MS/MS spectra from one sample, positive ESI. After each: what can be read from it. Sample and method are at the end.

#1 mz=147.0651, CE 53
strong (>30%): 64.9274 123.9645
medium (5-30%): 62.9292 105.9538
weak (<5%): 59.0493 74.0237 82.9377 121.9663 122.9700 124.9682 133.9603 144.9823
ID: The ion is C6H11O4+. Some main peaks are unassigned, so the spectrum may be mixed. The spectrum may be mixed. Retention 687 s.

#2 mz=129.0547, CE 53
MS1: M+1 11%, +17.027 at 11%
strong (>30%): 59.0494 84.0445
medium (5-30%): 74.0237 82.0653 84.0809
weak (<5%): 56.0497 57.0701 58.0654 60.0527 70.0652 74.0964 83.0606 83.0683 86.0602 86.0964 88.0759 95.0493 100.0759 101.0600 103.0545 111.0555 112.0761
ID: Low-mass fragments fit 84.0445 C4H6NO+, 74.0237 C2H4NO2+, 59.0494 C3H7O+. Commonly read as 84.0445 (glutamate or glutamine fragment), though other structures fit. No confident formula. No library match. Retention 687 s.

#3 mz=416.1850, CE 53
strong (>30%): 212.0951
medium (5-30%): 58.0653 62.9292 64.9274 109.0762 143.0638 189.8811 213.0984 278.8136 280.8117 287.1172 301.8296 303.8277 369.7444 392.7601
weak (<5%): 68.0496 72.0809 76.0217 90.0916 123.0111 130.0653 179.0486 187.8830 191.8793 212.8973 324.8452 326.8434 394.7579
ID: Low-mass fragments fit 109.0762 C6H9N2+, 58.0653 C3H8N+. Tentative formulas, best first: C18H30N3O6S+ 0.14. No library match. The spectrum may be mixed. Retention 689 s.

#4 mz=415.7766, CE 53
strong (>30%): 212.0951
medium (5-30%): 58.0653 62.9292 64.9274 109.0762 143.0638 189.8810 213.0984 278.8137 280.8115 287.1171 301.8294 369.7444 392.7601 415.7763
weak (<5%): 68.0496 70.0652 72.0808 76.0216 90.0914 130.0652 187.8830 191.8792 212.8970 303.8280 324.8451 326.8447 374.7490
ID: Likely inorganic or metal-containing ion. Estimated probability 0.80. The spectrum may be mixed. Retention 689 s.

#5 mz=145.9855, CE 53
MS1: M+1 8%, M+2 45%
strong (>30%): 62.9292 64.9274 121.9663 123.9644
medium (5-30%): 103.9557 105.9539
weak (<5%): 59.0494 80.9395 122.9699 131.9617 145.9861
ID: Likely inorganic or metal-containing ion. Estimated probability 0.80. Retention 690 s.

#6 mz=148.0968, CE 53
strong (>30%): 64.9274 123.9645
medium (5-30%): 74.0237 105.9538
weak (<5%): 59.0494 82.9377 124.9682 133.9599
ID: Ion formula probably C6H14NO3+. This spectrum alone may not be enough to confirm it. Some main peaks are unassigned, so the spectrum may be mixed. The spectrum may be mixed. Retention 691 s.

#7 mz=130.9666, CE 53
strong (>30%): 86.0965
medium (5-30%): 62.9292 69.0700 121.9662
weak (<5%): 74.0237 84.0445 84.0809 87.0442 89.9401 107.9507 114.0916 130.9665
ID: No confident formula. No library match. Retention 691 s.

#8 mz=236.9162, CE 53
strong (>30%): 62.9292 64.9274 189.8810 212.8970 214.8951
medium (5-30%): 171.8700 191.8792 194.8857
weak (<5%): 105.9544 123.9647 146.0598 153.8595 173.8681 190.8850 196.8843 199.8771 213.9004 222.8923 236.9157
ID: Likely inorganic or metal-containing ion. Estimated probability 0.80. Retention 692 s.

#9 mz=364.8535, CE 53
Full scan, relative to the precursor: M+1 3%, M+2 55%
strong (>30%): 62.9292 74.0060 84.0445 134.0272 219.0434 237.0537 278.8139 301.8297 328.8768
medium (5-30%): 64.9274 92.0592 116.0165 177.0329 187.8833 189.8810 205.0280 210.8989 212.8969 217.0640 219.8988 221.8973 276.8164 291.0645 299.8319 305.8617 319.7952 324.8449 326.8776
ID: Losses from the precursor: HCl to 328.8768, C2H7N to 319.7952. Low-mass fragments fit 84.0445 C4H6NO+. Commonly read as 84.0445 (glutamate or glutamine fragment), though other structures fit. No confident formula. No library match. Retention 692 s.

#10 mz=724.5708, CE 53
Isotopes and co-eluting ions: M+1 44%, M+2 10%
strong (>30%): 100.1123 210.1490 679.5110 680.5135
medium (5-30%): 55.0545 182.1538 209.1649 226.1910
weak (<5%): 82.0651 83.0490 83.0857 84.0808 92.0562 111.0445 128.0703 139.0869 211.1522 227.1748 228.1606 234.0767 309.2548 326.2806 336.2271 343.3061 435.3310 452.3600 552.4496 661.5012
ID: Low-mass fragments fit 100.1123 C6H14N+, 55.0545 C4H7+. No confident formula. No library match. Retention 694 s.

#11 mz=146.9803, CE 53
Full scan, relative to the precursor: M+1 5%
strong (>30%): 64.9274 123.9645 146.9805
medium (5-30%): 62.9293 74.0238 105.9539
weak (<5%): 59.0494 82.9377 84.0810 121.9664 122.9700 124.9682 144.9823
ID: Likely inorganic or metal-containing ion. Estimated probability 0.80. Retention 694 s.

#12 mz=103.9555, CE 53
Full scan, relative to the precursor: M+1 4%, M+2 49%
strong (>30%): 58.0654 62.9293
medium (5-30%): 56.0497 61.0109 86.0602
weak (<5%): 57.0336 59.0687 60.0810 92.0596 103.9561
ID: No confident formula. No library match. Retention 694 s.

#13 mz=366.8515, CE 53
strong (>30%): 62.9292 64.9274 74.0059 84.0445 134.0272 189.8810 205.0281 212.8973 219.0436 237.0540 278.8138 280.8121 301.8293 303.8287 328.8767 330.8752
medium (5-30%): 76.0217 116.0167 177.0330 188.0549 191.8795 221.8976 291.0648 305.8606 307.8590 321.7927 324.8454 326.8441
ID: Likely inorganic or metal-containing ion. Estimated probability 0.80. The spectrum may be mixed. Retention 696 s.

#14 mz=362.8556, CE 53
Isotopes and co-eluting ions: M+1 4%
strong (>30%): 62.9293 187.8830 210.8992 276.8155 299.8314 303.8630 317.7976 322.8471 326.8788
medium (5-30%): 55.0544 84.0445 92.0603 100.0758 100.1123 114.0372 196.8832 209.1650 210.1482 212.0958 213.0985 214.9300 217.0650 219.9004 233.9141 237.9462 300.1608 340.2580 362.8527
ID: Likely inorganic or metal-containing ion. Estimated probability 0.80. Retention 696 s.

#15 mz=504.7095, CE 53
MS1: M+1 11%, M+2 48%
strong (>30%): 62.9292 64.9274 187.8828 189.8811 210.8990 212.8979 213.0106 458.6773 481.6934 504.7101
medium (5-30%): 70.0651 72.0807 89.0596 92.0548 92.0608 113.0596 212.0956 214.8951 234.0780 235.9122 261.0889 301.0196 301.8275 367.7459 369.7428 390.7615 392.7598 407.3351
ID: Likely inorganic or metal-containing ion. Estimated probability 0.80. Retention 697 s.

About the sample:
Acquired on: Thermo Q Exactive Orbitrap
Method: MS/MS positive mode
Run type: pooled QC
Sample metadata: chromatography: HILIC; SeQuant ZIC-pHILIC (150 x 4.2 mm, 5 um); material: Cultured cells
Dataset: Chemoresistant Cancer Cell Lines are Characterized by Migratory, Amino Acid Metabolism, Protein Catabolism and IFN1 Signalling Perturbations
